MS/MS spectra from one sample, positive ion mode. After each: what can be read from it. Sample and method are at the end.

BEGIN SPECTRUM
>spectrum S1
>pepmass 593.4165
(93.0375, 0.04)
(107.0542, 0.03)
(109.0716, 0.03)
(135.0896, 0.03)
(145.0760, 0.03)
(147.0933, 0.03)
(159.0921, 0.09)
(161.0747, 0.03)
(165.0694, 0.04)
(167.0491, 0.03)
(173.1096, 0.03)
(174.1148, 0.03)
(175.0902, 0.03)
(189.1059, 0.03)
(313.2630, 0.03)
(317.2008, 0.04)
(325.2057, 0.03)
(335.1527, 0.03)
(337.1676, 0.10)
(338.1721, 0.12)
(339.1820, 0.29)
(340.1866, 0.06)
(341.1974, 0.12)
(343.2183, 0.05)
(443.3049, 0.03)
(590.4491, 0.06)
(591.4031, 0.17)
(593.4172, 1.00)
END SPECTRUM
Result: No annotation. Observed at 9.6 min.

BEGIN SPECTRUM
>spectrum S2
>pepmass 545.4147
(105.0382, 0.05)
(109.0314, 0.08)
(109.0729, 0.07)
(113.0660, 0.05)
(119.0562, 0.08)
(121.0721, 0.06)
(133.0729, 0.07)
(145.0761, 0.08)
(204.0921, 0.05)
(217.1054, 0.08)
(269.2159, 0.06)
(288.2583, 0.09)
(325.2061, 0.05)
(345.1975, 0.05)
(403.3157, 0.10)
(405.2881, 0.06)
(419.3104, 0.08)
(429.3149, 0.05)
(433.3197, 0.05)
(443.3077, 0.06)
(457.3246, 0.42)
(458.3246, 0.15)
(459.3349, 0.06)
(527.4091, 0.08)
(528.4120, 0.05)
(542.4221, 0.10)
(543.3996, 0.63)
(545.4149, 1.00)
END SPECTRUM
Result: Ranked ion formulas (unconfirmed): C33H57N2O2S+, score 0.59. If right, neutral C33H56N2O2S, [M+H]+. Assuming C33H57N2O2S+: fragment formulas: 457.3246 C28H45N2OS+, 443.3077 C27H43N2OS+, 419.3104 C25H43N2OS+, 403.3157 C25H43N2S+, 217.1054 C14H17S+, 109.0314 C3H9O2S+. Observed at 9.7 min.

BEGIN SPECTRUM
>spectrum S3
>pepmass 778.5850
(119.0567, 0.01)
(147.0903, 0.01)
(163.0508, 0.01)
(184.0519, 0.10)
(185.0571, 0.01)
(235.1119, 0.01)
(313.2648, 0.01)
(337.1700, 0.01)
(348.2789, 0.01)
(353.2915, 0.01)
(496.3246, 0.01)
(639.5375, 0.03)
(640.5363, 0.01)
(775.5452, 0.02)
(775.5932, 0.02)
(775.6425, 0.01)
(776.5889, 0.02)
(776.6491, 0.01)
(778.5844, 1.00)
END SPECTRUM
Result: Tentative composition C43H81NNaO9+. Another ion of the same compound would help confirm this. Observed at 9.9 min.

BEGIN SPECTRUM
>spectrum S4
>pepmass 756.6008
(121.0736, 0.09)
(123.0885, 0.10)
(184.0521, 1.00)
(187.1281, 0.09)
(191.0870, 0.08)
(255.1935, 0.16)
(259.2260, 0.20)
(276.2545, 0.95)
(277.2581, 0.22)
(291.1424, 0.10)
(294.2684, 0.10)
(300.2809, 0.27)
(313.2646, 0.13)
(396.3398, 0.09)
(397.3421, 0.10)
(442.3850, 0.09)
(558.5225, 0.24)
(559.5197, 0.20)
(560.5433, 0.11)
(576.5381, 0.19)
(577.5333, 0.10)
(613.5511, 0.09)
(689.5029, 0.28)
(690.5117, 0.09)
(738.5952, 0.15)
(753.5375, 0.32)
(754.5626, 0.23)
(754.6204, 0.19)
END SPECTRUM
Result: Tentative composition C43H82NO9+. Observed at 9.9 min.

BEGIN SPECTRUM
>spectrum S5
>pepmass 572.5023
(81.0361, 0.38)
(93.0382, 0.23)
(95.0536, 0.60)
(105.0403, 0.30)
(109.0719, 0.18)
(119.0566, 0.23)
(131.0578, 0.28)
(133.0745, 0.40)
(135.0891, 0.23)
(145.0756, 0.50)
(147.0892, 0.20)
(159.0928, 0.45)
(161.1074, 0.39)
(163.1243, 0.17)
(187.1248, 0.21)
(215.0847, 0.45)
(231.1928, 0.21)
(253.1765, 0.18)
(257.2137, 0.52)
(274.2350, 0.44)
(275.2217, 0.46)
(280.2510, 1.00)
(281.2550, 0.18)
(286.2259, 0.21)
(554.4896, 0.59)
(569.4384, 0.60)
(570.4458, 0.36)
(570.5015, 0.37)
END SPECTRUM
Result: Precursor loses H2O to 554.4896. Fragments with one fitting formula: 161.1074 C10H13N2+. Observed at 10.0 min.

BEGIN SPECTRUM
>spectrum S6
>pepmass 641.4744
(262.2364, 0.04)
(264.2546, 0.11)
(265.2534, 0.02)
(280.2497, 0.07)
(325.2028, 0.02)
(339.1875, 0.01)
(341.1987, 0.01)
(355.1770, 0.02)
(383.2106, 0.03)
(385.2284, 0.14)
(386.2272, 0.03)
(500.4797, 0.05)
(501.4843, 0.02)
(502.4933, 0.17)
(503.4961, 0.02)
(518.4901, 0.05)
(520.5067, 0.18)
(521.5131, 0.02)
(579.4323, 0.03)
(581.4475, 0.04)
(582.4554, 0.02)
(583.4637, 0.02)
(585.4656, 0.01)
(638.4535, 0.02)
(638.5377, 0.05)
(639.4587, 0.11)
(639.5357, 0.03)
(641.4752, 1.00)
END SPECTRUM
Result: Unknown. Observed at 10.1 min.

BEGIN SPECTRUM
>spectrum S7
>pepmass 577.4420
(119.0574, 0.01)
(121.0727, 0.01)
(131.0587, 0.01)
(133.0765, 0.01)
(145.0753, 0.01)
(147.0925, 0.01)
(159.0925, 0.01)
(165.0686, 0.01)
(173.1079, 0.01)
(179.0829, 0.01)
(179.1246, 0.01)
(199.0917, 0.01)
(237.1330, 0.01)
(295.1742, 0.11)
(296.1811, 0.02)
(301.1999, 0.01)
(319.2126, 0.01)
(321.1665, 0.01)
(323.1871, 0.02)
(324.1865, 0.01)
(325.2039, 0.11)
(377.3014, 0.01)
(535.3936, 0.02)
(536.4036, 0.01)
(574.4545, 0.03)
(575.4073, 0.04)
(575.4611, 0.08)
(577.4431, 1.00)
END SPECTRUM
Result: Precursor loses C3H6 to 535.3936. Fragments with one fitting formula: 173.1079 C11H13N2+. Observed at 10.1 min.

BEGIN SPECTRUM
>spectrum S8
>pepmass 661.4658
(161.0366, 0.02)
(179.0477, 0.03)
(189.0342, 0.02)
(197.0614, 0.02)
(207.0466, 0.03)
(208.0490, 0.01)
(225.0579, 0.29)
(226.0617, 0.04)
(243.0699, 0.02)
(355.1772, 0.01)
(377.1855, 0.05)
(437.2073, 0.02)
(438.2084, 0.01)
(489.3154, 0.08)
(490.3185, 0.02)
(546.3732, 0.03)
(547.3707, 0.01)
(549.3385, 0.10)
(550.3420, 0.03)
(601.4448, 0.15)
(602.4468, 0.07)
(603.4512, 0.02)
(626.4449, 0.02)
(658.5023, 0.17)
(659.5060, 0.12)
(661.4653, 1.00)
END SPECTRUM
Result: Tentative composition C37H66NaO8+. Observed at 10.2 min.

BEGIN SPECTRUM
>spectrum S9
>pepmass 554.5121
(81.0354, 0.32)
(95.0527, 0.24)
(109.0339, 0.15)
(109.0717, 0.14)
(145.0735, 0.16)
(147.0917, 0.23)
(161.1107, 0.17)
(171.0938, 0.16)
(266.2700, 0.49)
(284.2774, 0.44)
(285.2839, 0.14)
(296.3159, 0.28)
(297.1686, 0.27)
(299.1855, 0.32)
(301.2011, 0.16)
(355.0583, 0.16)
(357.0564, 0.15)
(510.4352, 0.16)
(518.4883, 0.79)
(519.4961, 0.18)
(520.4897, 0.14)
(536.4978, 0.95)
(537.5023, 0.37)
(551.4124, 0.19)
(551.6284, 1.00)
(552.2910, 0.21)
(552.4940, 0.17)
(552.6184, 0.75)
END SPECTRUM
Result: No confident match or formula. Observed at 10.2 min.

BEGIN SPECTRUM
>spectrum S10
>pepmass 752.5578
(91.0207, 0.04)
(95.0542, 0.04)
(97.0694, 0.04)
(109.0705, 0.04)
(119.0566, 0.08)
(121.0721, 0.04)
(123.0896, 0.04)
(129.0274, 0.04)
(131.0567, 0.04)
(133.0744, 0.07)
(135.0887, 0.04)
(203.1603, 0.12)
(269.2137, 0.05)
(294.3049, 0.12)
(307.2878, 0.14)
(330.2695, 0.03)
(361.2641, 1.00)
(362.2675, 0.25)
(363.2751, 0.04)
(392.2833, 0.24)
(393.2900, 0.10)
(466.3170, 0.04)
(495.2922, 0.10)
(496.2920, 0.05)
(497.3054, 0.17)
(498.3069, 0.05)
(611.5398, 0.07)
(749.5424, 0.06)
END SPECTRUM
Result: Tentatively the lipid PE O-38:5 (C43H78NO7P, [M+H]+). This scan alone may not settle the call. Estimated probability 0.54. Observed at 10.3 min.
Peak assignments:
611.5398 C41H71O3+ (loss of C2H8NO4P)

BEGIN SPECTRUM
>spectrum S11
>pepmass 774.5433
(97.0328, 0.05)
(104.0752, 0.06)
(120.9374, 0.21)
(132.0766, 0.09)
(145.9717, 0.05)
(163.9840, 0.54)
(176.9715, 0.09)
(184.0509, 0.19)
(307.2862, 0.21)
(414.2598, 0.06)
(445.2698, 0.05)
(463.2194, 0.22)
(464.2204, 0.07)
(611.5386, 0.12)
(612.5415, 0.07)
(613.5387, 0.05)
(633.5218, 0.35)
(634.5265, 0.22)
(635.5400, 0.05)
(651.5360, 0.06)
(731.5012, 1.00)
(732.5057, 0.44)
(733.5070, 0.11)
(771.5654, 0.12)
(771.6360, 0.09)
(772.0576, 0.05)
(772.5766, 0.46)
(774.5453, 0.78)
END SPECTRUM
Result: Tentatively the lipid PE O-38:5 (C43H78NO7P, [M+Na]+). Another ion of the same compound would help confirm this. Estimated probability 0.53. Observed at 10.4 min.
Peak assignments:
184.0509 C12H8O2+•
731.5012 C41H73NaO7P+ (loss of C2H5N)
774.5453 C43H78NNaO7P+ precursor

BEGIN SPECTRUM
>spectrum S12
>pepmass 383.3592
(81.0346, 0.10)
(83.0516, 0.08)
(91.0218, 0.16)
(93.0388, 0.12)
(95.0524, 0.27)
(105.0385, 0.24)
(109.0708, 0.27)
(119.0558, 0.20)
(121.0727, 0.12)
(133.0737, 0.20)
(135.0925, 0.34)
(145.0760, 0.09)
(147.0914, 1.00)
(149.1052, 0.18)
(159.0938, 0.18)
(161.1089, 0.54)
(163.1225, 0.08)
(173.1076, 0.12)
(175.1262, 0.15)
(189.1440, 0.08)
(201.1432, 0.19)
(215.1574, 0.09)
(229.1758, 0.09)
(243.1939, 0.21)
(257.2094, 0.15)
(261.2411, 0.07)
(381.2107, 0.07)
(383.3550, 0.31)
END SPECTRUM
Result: Fragments with one fitting formula: 173.1076 C11H13N2+, 163.1225 C10H15N2+. Observed at 10.5 min.

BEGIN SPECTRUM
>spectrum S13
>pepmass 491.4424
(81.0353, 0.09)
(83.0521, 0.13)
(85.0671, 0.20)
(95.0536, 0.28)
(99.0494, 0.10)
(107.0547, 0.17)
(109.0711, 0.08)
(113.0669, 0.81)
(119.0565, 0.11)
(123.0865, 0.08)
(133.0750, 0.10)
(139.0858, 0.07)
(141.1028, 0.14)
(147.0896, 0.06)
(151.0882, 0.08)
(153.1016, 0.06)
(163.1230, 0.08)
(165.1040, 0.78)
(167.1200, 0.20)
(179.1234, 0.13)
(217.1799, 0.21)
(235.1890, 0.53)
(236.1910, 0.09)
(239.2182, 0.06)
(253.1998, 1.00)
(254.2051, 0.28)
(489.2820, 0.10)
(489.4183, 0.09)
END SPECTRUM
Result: Fragments with one fitting formula: 163.1230 C10H15N2+, 141.1028 C7H13N2O+. Observed at 10.8 min.

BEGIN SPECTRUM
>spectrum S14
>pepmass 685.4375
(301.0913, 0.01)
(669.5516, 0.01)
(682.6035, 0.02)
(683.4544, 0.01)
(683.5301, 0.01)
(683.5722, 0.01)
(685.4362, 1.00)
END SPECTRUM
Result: The ion is C42H63NaO4P+. Another ion of the same compound would help confirm this. Observed at 11.0 min.

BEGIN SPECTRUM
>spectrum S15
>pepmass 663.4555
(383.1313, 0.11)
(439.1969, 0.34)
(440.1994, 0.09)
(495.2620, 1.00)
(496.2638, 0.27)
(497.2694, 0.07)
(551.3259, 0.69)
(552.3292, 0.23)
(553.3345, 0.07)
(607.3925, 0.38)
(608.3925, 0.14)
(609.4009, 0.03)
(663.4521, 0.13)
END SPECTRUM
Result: The ion is C42H64O4P+. This scan alone may not settle the call. Observed at 11.0 min.

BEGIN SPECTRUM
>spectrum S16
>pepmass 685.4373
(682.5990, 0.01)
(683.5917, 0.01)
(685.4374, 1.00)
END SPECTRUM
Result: The ion is C42H63NaO4P+. Another ion of the same compound would help confirm this. Observed at 11.1 min.

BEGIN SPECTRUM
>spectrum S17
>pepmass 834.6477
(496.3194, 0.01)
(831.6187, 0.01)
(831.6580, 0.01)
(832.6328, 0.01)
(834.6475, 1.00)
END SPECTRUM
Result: Tentative composition C47H89NNaO9+. Another ion of the same compound would help confirm this. Observed at 11.1 min.

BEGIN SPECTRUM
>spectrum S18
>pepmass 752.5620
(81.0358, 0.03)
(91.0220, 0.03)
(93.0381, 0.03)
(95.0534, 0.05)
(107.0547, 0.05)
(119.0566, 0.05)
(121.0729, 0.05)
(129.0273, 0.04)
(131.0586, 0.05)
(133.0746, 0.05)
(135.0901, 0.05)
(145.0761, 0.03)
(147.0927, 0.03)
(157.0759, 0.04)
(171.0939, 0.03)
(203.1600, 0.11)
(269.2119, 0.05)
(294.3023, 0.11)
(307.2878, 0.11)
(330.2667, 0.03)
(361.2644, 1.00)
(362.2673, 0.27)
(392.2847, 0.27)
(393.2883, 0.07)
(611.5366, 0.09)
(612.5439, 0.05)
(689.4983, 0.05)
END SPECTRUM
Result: Tentatively the lipid PE O-38:5 (C43H78NO7P, [M+H]+). This scan alone may not settle the call. Estimated probability 0.67. Observed at 12.2 min.
Peak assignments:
269.2119 C16H29O3+

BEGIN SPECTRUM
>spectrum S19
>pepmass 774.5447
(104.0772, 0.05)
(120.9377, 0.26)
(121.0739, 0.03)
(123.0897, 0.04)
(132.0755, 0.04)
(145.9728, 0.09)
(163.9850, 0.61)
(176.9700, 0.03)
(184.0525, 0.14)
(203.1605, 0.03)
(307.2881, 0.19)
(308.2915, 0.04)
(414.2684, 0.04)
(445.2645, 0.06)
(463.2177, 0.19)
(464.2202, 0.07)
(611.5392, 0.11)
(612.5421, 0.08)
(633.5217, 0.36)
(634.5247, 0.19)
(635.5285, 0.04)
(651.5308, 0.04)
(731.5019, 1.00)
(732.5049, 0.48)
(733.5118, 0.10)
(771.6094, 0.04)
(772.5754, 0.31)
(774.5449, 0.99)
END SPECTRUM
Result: Tentative composition C43H78NNaO7P+. Another ion of the same compound would help confirm this. Observed at 12.2 min.

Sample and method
Species: Sarcophyton glaucum
Instrument: maXis
Extract: dichloromethane-methanol (1:1)
Material: soft coral tissue, dried
Method: C18 reverse phase, ESI positive, maXis
Genotype: clade D
Latitude and longitude as deposited: 7.54 N, 134.47 E
Project: Sarcophyton coral samples from Palau
Repository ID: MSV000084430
